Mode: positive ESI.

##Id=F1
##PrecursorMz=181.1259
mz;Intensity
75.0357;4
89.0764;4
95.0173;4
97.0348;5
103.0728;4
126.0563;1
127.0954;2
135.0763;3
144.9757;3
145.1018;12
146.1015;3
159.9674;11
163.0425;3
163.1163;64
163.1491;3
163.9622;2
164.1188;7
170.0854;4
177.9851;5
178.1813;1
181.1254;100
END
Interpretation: Mass differences fit H2O to 163.1163. Eluted at 211 s.

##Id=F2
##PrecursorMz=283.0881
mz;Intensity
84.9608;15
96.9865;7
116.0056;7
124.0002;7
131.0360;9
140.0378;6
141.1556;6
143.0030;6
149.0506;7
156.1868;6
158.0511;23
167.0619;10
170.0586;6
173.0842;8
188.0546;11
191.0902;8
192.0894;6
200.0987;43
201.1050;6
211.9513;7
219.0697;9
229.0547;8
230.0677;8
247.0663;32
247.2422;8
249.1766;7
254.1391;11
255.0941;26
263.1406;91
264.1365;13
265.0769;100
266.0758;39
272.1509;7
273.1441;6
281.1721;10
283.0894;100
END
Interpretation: Mass differences fit H2O to 265.0769, CO to 255.0941, 2 H2O to 247.0663. Eluted at 213 s.

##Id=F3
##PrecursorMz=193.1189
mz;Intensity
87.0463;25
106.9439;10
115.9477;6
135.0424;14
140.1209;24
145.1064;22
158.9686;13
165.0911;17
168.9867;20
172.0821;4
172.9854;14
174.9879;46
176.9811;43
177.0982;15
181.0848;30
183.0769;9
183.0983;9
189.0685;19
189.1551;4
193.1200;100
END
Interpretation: Best ion formula, uncertain: C10H18NaO2+. Another ion of the same compound would help confirm this. Some main peaks are unassigned, so the spectrum may be mixed. Eluted at 214 s.

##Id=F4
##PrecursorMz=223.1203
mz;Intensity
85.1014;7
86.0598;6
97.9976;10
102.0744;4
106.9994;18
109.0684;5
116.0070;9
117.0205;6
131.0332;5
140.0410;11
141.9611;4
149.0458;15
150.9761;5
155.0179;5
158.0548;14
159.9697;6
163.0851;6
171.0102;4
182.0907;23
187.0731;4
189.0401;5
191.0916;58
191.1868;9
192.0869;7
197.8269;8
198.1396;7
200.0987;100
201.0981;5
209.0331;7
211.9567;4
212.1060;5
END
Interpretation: Small ions: 86.0598 C4H8NO+, 85.1014 C6H13+. Eluted at 215 s.

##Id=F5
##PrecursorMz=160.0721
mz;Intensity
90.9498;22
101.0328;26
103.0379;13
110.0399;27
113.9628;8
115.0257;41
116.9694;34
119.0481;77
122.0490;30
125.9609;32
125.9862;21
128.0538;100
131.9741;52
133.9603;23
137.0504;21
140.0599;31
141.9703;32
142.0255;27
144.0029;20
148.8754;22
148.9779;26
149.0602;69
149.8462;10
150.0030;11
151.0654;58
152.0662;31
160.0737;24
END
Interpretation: Small ions: 103.0379 C4H7O3+. Eluted at 222 s.

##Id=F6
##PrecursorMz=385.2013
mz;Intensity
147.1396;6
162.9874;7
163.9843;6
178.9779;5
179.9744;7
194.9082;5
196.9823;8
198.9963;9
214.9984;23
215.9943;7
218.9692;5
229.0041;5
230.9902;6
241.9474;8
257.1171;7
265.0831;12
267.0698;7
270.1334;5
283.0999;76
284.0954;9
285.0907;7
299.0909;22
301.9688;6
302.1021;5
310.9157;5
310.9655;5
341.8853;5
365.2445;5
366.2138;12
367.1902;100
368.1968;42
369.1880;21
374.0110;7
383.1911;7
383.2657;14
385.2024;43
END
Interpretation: Mass differences fit H2O to 367.1902. Small ions: 147.1396 C8H19O2+. Eluted at 234 s.

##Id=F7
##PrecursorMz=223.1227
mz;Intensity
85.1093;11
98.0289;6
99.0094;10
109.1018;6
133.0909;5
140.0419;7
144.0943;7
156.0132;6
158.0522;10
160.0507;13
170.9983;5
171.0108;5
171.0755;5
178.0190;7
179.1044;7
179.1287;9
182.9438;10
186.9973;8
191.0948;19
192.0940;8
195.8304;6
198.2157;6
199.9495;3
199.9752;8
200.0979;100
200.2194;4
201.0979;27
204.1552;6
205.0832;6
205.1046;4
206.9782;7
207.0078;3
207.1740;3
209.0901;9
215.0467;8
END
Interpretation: Mass differences fit CH4O to 191.0948. Eluted at 236 s.

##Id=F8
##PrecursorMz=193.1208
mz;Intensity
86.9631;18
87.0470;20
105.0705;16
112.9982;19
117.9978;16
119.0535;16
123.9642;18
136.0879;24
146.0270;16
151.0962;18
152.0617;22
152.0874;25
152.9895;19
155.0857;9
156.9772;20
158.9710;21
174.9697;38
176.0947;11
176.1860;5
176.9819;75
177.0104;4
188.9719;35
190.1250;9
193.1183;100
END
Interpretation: Best ion formula, uncertain: C10H18NaO2+. Another ion of the same compound would help confirm this. Some main peaks are unassigned, so the spectrum may be mixed. Eluted at 248 s.

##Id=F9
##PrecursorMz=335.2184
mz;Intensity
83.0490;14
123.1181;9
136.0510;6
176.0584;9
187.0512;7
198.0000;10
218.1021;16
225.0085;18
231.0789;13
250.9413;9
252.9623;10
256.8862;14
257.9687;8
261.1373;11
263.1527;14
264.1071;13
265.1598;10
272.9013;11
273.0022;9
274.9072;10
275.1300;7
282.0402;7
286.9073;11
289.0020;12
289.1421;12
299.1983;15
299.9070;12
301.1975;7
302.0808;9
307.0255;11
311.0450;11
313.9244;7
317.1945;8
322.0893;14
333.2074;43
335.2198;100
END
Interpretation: Best ion formula, uncertain: C18H32NaO4+. Another ion of the same compound would help confirm this. Some main peaks are unassigned, so the spectrum may be mixed. Eluted at 262 s.

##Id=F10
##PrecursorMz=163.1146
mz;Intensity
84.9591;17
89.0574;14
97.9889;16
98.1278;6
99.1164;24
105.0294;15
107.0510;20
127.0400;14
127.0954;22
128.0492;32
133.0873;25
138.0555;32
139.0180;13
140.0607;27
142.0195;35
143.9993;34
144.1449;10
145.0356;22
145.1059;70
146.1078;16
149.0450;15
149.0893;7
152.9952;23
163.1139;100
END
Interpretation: Mass differences fit C4H8 to 107.0510. Small ions: 99.1164 C7H15+. Eluted at 267 s.

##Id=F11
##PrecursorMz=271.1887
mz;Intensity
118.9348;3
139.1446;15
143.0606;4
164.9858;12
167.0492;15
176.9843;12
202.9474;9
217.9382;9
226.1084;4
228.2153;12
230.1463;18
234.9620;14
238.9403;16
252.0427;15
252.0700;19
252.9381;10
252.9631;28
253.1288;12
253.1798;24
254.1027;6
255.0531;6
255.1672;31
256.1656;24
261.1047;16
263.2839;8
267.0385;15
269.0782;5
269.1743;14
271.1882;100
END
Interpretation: Mass differences fit H2O to 253.1798, C5H8O4 to 139.1446. Eluted at 271 s.

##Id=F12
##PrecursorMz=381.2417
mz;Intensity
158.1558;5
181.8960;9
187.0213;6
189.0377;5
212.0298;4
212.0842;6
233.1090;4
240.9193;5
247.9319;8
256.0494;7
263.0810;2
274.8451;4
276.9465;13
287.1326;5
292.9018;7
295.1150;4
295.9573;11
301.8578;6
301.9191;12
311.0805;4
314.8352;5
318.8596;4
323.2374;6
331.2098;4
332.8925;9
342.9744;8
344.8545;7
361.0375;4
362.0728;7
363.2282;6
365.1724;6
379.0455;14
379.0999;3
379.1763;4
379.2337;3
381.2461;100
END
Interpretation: Mass differences fit H2O to 363.2282. Small ions: 158.1558 C9H20NO+. Eluted at 278 s.

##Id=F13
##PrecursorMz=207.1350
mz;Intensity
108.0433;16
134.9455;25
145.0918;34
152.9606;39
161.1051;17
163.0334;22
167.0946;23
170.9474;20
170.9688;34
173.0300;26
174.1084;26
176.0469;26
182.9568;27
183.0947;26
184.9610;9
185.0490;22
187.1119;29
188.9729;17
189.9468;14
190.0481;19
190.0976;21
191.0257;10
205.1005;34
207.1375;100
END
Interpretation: Best ion formula, uncertain: C11H20NaO2+. Another ion of the same compound would help confirm this. Some main peaks are unassigned, so the spectrum may be mixed. Eluted at 281 s.

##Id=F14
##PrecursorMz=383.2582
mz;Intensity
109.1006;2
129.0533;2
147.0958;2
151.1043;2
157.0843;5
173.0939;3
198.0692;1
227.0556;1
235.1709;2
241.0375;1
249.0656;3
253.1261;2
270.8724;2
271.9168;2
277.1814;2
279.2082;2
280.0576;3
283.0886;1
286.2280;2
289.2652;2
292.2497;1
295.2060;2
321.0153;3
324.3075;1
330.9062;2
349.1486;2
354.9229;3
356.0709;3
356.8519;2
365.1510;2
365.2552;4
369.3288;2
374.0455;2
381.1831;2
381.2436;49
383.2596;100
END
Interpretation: Candidate ion formulas, none certain: C25H35O3+, score 0.23. Eluted at 303 s.

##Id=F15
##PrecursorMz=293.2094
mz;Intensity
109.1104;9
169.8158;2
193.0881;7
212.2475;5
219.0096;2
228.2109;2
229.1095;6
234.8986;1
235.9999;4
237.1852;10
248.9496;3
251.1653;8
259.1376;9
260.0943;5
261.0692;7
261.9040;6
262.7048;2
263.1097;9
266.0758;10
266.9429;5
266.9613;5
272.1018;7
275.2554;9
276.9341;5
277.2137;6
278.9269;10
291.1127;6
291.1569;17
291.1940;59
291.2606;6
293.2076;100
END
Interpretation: Best ion formula, uncertain: C16H30NaO3+. Another ion of the same compound would help confirm this. Eluted at 305 s.

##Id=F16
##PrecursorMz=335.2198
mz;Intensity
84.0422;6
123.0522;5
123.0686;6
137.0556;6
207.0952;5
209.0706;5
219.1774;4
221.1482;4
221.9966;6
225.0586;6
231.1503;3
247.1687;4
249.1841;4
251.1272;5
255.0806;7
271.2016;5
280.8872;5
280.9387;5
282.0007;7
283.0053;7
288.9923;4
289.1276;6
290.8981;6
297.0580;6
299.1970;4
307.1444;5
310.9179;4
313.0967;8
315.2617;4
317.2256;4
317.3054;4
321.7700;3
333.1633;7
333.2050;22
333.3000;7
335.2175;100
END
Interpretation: Mass differences fit 2 H2O to 299.1970, CH2O2 + H2O to 271.2016. Eluted at 307 s.

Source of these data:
Acquired on: maXis
Study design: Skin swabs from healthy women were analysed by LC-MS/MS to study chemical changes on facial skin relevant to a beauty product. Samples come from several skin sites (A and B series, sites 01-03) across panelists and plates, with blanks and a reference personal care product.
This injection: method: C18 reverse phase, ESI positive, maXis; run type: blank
Dataset: Shiseido skin samples
